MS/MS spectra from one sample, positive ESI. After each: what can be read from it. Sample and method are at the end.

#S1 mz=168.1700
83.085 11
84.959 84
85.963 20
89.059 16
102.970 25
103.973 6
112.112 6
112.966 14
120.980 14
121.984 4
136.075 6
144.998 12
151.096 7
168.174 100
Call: Not annotated. RT 43 s.

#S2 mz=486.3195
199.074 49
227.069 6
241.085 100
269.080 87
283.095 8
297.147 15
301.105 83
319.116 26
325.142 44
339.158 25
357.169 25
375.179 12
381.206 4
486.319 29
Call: Assigned ions: 357.169 C21H25O5+, 301.105 C17H17O5+, 241.085 C15H13O3+, 199.074 C13H11O2+. Ion formula probably C29H44NO5+. Confidence 0.79. RT 659 s.

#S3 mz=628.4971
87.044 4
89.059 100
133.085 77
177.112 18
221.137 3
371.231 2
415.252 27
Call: Main product ions: 415.252 C18H39O10+, 133.085 C6H13O3+, 89.059 C4H9O2+. Tentatively CCCCCCCCCCCCCCOCCOCCOCCOCCOCCOCCOCCOCCOCCO or a related isomer (C32H66O10, [M+NH4]+). Likely class: Organooxygen compounds. Confidence 0.66. RT 673 s.
Structure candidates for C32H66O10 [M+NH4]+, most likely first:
66% CCCCCCCCCCCCCCOCCOCCOCCOCCOCCOCCOCCOCCOCCO
34% something else

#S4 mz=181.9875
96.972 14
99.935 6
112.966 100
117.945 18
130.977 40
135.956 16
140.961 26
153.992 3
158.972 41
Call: Likely inorganic or metal-containing ion. Confidence 0.80. RT 211 s.

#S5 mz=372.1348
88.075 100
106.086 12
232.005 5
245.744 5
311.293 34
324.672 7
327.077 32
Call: Mass differences fit C2H7N to 327.077. RT 614 s.

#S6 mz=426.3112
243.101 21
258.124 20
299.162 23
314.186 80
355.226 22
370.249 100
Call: Mass differences fit C4H8 to 370.249. Tentative formulas, best first: C24H45NO3P+ (score 0.09, explains 93%). RT 664 s.

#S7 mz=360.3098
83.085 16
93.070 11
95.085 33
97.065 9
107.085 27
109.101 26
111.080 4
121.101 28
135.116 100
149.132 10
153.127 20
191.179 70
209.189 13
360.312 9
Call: Assigned ions: 191.179 C14H23+, 135.116 C10H15+, 121.101 C9H13+, 109.101 C8H13+, 107.085 C8H11+, 95.085 C7H11+. Ion formula probably C20H42NO4+. Confidence 0.58. RT 574 s.
Structure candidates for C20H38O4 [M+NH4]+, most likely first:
6% 3-hexanoyloxytetradecanoic acid, CCCCCCCCCCCC(CC(=O)O)OC(=O)CCCCC
4% 8-hexanoyloxytetradecanoic acid, CCCCCCC(CCCCCCC(=O)O)OC(=O)CCCCC
90% something else

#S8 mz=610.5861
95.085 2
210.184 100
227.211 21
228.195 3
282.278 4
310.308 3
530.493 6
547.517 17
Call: Tentative formulas, best first: C37H76N3O3+ (score 0.54, explains 88%). If right, neutral C37H75N3O3, [M+H]+. Assuming C37H76N3O3+: peaks explained: 547.517 C35H67N2O2+, 227.211 C13H27N2O+, 210.184 C13H24NO+. RT 672 s.

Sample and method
Acquired on: Q Exactive
Run type: blank
Method: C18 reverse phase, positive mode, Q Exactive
Data set: Soil DOM
